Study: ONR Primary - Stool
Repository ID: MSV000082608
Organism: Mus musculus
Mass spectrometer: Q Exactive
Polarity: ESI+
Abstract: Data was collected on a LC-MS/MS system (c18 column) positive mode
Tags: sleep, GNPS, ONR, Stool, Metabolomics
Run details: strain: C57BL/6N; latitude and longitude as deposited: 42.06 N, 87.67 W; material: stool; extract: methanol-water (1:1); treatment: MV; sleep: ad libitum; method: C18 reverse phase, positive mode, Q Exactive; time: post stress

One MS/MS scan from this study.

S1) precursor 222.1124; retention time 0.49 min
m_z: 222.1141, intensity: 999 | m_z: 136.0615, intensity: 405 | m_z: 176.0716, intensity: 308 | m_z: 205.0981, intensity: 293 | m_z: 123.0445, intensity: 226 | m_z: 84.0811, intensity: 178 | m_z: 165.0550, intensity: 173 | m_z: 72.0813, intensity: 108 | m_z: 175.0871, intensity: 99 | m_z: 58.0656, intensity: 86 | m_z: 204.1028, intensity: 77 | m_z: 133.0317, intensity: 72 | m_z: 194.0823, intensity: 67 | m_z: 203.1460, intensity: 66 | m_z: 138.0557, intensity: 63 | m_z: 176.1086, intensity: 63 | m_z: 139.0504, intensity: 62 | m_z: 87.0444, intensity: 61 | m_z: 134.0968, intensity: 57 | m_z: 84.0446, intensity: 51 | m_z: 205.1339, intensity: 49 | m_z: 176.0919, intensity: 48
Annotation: Mass differences fit H2O to 204.1028, C2H4 to 194.0823, C2H6O to 176.0716. By mass alone: 134.0968 C9H12N+, 123.0445 C7H7O2+, 87.0444 C4H7O2+, 84.0811 C5H10N+, 84.0446 C4H6NO+, 72.0813 C4H10N+, 58.0656 C3H8N+. Possible markers: 84.0811 (lysine or pipecolate immonium). No formula scored well. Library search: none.
